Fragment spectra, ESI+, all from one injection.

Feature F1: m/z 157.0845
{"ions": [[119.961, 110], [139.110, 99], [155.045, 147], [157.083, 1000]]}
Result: Ion formula probably C6H14NaO3+. Another ion of the same compound would help confirm this. It comes off at 215 s.

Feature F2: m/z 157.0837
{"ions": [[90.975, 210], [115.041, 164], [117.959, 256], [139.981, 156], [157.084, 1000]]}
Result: Ion formula probably C6H14NaO3+. Another ion of the same compound would help confirm this. It comes off at 217 s.

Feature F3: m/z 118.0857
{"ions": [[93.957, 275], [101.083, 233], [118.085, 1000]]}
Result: Ion formula probably C5H12NO2+. This scan alone may not settle the call. It comes off at 217 s.

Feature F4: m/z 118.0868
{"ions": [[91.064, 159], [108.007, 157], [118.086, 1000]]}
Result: Ion formula probably C5H12NO2+. This scan alone may not settle the call. It comes off at 219 s.

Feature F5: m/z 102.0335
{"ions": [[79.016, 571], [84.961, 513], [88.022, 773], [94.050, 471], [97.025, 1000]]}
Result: Ion formula probably C7H4N+. Another ion of the same compound would help confirm this. Much of the strong signal is not assigned to this ion. It comes off at 233 s.

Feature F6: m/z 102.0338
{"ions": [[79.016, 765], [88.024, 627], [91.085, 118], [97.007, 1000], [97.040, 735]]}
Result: Ion formula probably C7H4N+. Another ion of the same compound would help confirm this. Much of the strong signal is not assigned to this ion. It comes off at 235 s.

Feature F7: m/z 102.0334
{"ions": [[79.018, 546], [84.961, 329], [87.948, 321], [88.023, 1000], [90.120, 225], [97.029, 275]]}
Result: Ion formula probably C7H4N+. Another ion of the same compound would help confirm this. Much of the strong signal is not assigned to this ion. It comes off at 236 s.

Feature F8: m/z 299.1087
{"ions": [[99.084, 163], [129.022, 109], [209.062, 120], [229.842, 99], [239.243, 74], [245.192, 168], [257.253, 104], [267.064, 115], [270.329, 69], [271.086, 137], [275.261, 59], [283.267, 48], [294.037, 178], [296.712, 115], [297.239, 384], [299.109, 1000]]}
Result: Composition C12H20NaO7+; not identified further. This scan alone may not settle the call. Much of the strong signal is not assigned to this ion. It comes off at 236 s.

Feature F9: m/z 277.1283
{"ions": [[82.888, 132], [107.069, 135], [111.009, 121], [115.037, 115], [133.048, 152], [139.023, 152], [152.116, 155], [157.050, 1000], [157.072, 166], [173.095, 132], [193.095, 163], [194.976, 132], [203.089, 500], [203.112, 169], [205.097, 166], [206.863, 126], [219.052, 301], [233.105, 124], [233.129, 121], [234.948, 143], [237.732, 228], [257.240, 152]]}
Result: [M+H]+ of C12H20O7, probably Triethyl citrate, CCOC(=O)CC(O)(CC(=O)OCC)C(=O)OCC. Much of the strong signal is not assigned to this ion. It comes off at 236 s.

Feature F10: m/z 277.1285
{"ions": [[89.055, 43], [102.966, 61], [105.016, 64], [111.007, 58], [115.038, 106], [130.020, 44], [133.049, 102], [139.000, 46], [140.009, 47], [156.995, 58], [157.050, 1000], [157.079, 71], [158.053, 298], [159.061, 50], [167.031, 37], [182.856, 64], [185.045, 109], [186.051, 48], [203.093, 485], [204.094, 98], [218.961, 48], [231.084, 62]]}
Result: [M+H]+ of C12H20O7; best candidate, uncertain: Triethyl citrate, CCOC(=O)CC(O)(CC(=O)OCC)C(=O)OCC. This scan alone may not settle the call. It comes off at 237 s.
Peak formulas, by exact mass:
  m/z 111.007 C5H3O3+
  m/z 115.038 C5H7O3+
  m/z 133.049 C5H9O4+
  m/z 157.050 C7H9O4+
  m/z 203.093 C9H15O5+ loss of C3H6O2
Structure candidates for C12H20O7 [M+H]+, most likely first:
  Triethyl citrate, CCOC(=O)CC(O)(CC(=O)OCC)C(=O)OCC, p=58%
  none of these, p=42%

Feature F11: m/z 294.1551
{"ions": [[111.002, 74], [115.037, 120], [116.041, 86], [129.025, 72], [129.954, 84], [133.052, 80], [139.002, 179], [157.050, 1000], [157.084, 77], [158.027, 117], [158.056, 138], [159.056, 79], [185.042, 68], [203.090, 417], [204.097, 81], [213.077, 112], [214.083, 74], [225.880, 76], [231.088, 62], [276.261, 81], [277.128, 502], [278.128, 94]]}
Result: [M+NH4]+ of C12H20O7; a weak lead is Triethyl citrate, CCOC(=O)CC(O)(CC(=O)OCC)C(=O)OCC or something close to it. Another ion of the same compound would help confirm this. It comes off at 239 s.
Peak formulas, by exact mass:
  m/z 157.050 C7H9O4+
  m/z 203.090 C9H15O5+ loss of C3H9NO2
  m/z 213.077 C10H13O5+ loss of C2H11NO2
  m/z 231.088 C10H15O6+ loss of C2H9NO
  m/z 277.128 C12H21O7+ loss of NH3

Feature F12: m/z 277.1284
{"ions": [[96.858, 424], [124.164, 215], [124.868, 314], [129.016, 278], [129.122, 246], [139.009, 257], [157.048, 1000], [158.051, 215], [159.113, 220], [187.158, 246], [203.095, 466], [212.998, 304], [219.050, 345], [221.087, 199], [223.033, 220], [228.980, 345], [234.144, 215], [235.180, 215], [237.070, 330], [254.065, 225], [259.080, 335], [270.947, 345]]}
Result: [M+H]+ of C12H20O7; best candidate, uncertain: Triethyl citrate, CCOC(=O)CC(O)(CC(=O)OCC)C(=O)OCC. Much of the strong signal is not assigned to this ion. It comes off at 240 s.

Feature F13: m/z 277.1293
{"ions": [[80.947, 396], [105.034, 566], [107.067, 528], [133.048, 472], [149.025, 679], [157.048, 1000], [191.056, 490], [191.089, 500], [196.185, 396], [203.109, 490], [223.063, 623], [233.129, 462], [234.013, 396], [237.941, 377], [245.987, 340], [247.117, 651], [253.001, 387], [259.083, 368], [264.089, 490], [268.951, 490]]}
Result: Triethyl citrate, CCOC(=O)CC(O)(CC(=O)OCC)C(=O)OCC or a close isomer (C12H20O7, [M+H]+). Much of the strong signal is not assigned to this ion. It comes off at 241 s.

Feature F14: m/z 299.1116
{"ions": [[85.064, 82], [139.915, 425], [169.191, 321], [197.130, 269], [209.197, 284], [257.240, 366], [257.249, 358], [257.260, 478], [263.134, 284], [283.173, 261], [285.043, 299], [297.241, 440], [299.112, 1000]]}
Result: Composition C12H20NaO7+; not identified further. This scan alone may not settle the call. Much of the strong signal is not assigned to this ion. It comes off at 243 s.

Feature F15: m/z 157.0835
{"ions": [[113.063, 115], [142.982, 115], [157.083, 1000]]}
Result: Ion formula probably C6H14NaO3+. Another ion of the same compound would help confirm this. It comes off at 250 s.

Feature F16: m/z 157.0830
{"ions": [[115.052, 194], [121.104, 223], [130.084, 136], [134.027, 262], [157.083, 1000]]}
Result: Ion formula probably C6H14NaO3+. Another ion of the same compound would help confirm this. It comes off at 252 s.

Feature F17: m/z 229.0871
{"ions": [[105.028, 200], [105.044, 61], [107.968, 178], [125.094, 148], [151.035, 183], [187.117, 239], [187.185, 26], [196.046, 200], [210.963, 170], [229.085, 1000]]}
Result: Ion formula probably C14H13O3+. This scan alone may not settle the call. It comes off at 264 s.

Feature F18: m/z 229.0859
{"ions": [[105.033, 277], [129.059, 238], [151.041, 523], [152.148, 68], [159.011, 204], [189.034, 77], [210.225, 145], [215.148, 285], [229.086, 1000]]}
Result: Ion formula probably C14H13O3+. It comes off at 266 s.

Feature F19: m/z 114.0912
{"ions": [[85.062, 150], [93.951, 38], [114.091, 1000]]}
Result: Composition C6H12NO+; not identified further. This scan alone may not settle the call. It comes off at 280 s.

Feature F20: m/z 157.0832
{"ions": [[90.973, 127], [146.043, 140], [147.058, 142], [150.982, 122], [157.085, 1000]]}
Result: Ion formula probably C6H14NaO3+. Another ion of the same compound would help confirm this. It comes off at 283 s.

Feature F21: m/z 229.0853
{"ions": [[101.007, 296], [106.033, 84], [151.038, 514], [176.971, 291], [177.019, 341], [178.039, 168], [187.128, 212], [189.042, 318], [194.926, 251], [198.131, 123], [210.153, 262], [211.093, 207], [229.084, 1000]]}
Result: Ion formula probably C14H13O3+. This scan alone may not settle the call. Much of the strong signal is not assigned to this ion. It comes off at 300 s.

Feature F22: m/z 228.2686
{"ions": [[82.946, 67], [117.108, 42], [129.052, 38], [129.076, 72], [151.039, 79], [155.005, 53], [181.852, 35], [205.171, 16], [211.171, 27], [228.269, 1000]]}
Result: Ion formula probably C15H34N+. It comes off at 312 s.

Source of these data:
Organism listed for the study: Homo sapiens
Instrument: maXis
Method: UPLC-Q-TOF maXis positive mode
Material: personal beauty product
Title: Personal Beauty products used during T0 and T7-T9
